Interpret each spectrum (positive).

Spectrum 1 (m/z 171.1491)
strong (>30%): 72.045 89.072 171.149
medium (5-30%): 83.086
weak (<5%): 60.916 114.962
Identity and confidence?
By mass alone: 89.072 C3H9N2O+, 83.086 C6H11+, 72.045 C3H6NO+. Retention time: 38.8 min.

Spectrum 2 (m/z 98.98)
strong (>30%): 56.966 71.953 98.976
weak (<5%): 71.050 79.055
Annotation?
Likely inorganic or metal-containing ion. (p = 0.80). Retention time: 39.3 min.

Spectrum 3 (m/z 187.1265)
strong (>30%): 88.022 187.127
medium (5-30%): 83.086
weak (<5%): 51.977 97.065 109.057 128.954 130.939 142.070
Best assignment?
By mass alone: 83.086 C6H11+. Retention time: 39.3 min.

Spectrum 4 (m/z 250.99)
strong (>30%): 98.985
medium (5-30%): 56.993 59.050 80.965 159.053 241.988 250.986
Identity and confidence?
Likely inorganic or metal-containing ion. (p = 0.80). Retention time: 39.3 min.

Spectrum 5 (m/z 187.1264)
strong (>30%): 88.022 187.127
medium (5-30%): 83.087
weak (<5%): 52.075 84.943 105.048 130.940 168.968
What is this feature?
By mass alone: 83.087 C6H11+. Retention time: 38.6 min.

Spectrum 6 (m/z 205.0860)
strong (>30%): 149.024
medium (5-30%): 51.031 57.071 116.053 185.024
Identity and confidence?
By mass alone: 57.071 C4H9+. Retention time: 39.3 min.

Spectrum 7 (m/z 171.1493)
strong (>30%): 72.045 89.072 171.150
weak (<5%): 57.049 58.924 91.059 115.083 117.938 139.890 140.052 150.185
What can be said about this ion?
By mass alone: 89.072 C3H9N2O+, 72.045 C3H6NO+. Retention time: 39.5 min.

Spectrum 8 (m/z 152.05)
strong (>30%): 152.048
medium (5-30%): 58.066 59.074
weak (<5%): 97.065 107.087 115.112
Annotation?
By mass alone: 58.066 C3H8N+. Retention time: 38.8 min.

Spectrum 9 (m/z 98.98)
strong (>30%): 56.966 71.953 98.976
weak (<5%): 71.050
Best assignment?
Likely inorganic or metal-containing ion. (p = 0.80). Retention time: 38.6 min.

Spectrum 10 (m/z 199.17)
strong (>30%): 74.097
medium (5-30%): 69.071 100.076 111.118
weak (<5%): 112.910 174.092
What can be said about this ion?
By mass alone: 111.118 C8H15+, 69.071 C5H9+. Retention time: 38.6 min.

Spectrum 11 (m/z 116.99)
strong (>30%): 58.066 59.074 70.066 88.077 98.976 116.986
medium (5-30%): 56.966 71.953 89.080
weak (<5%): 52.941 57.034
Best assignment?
No annotation. Retention time: 39.4 min.

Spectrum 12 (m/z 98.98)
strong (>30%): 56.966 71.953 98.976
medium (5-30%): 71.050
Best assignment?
Likely inorganic or metal-containing ion. (p = 0.80). Retention time: 38.9 min.

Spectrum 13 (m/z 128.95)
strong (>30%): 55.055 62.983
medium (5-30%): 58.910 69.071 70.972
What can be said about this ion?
Not annotated. Retention time: 39.4 min.

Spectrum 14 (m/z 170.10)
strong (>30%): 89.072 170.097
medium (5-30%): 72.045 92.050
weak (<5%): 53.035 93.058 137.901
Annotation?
Unknown. Retention time: 39.1 min.

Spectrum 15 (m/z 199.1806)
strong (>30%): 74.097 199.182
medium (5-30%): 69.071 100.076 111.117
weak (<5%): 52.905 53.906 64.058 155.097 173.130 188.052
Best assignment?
By mass alone: 111.117 C8H15+, 100.076 C5H10NO+, 74.097 C4H12N+, 69.071 C5H9+. Retention time: 39.7 min.

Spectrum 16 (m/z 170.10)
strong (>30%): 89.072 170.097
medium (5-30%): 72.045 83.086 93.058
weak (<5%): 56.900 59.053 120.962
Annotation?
By mass alone: 83.086 C6H11+. Retention time: 39.7 min.

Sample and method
Species: Solirubrobacter_sp
MS platform: Q Exactive
Preparation in this study: Spent medium analysed by LC-MS/MS on a Q Exactive in positive mode.
Material: spent medium
Method: Q Exactive, positive mode, LC-MS/MS
Treatment: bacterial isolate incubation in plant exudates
Strain: URHD0082
Title: Avena isolates exudates uptake
Accession: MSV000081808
